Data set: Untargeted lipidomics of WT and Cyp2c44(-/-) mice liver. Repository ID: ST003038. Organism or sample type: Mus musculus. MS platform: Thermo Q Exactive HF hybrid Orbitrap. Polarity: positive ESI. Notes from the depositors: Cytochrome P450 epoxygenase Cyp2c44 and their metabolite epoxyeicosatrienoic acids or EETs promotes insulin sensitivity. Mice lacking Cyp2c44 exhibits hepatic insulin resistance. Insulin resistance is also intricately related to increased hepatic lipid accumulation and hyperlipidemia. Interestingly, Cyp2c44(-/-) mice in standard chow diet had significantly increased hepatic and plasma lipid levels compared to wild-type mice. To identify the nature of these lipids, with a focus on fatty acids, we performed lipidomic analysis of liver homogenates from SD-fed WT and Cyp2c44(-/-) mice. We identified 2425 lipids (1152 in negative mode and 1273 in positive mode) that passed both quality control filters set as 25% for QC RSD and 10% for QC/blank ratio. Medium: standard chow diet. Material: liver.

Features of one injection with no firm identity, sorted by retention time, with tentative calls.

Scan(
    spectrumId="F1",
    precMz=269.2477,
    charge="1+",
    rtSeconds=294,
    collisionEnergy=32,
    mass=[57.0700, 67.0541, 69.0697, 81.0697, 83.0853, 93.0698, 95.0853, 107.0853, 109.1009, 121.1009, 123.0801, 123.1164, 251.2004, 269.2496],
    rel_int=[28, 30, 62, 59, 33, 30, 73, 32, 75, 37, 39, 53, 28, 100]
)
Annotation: Tentative formulas, best first: C17H33O2+ (score 0.91, explains 91%). The first would be C17H32O2 as [M+H]+. Under C17H33O2+: fragments: 109.1009 C8H13+, 107.0853 C8H11+, 95.0853 C7H11+, 93.0698 C7H9+, 83.0853 C6H11+, 81.0697 C6H9+, 69.0697 C5H9+, 67.0541 C5H7+, 57.0700 C4H9+. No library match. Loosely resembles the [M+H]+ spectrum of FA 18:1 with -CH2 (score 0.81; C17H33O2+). The spectrum may be mixed.

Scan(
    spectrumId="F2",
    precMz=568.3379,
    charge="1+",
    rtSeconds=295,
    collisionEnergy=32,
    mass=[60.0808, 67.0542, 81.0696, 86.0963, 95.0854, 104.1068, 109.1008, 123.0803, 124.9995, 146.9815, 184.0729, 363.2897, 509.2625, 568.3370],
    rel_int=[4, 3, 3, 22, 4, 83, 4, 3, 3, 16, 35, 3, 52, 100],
    assignment=["C3H10N+", "", "", "C5H12N+", "C7H11+", "C5H14NO+", "C8H13+", "", "", "C2H5NaO4P+", "", "C23H39O3+", "C25H43NaO7P+ (C3H9N lost)", "C28H52NNaO7P+ precursor"]
)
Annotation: Ion formula probably C28H52NNaO7P+. Class: Glycerophospholipids.

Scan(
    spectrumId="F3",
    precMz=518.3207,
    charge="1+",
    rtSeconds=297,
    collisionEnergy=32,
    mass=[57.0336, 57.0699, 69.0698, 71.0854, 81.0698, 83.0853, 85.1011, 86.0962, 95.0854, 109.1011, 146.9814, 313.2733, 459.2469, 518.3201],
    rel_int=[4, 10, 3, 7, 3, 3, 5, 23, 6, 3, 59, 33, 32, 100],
    assignment=["C3H5O+", "C4H9+", "C5H9+", "C5H11+", "C6H9+", "C6H11+", "C6H13+", "C5H12N+", "C7H11+", "C8H13+", "C2H5NaO4P+", "C19H37O3+", "C21H41NaO7P+ (C3H9N lost)", "C24H50NNaO7P+ precursor"]
)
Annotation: Likely the lipid LPC 16:0 (C24H50NO7P, [M+Na]+).

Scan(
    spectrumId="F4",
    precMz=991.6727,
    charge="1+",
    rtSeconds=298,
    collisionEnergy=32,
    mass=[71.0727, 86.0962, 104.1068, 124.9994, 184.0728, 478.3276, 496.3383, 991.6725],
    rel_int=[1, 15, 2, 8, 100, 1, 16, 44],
    assignment=["", "C5H12N+", "", "C2H6O4P+", "C5H15NO4P+", "", "", "C48H101N2O14P2+ precursor"]
)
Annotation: Ion formula probably C48H101N2O14P2+.

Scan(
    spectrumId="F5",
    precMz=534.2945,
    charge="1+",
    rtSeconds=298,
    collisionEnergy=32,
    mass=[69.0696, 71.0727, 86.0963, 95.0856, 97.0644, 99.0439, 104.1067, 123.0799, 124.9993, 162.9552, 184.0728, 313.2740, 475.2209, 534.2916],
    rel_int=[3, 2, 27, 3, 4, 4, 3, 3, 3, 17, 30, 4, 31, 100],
    assignment=["C5H9+", "", "C5H12N+", "C7H11+", "C6H9O+", "C5H7O2+", "C5H14NO+", "", "", "C2H5KO4P+", "", "C19H37O3+", "C21H41KO7P+ (C3H9N lost)", "C24H50KNO7P+ precursor"]
)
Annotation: Tentatively the lipid LPC 16:0 (C24H50NO7P, [M+K]+). This ion alone may not settle the call.

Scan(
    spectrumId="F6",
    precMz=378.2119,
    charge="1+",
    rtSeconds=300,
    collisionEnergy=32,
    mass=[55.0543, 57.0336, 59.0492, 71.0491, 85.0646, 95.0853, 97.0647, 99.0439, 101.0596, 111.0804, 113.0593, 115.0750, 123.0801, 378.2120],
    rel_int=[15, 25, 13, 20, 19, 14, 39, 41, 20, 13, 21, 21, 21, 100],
    assignment=["C4H7+", "C3H5O+", "C3H7O+", "C4H7O+", "C5H9O+", "C7H11+", "C6H9O+", "C5H7O2+", "C5H9O2+", "C7H11O+", "C6H9O2+", "C6H11O2+", "", "C17H32NO8+ precursor"]
)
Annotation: Ion C17H32NO8+, likely [M+NH4]+ of C17H28O8; structure open. A better scan would help confirm this.
Possible structures for C17H28O8 [M+NH4]+ (probability): 16% C(OCC(COCC1CO1)(COCC1CO1)COCC1CO1)C1CO1; 84% not listed

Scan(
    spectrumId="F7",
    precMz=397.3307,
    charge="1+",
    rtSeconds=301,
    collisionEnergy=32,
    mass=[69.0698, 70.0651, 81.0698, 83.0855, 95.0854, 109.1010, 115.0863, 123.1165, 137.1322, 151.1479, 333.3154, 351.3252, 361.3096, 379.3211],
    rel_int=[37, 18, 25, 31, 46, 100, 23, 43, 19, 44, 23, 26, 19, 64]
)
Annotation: Losses from the precursor: H2O to 379.3211, 2 H2O to 361.3096, CH2O2 to 351.3252, CH2O2 + H2O to 333.3154. Fragments with one fitting formula: 151.1479 C11H19+, 137.1322 C10H17+, 115.0863 C5H11N2O+, 109.1010 C8H13+, 95.0854 C7H11+, 83.0855 C6H11+, 81.0698 C6H9+, 70.0651 C4H8N+, 69.0698 C5H9+. Possible markers: 70.0651 (proline immonium). Formula: undetermined. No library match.

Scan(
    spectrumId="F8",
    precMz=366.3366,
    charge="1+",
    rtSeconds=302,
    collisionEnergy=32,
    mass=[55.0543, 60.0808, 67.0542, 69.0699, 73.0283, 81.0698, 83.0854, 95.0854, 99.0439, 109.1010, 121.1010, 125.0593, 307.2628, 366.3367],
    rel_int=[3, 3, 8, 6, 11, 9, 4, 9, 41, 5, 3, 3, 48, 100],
    assignment=["C4H7+", "C3H10N+", "C5H7+", "C5H9+", "C3H5O2+", "C6H9+", "C6H11+", "C7H11+", "C5H7O2+", "C8H13+", "", "C7H9O2+", "C20H35O2+ (C3H9N lost)", "C23H44NO2+ precursor"]
)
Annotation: Tentatively the lipid FA 18:2 ester of choline (C23H44NO2, [M]+).
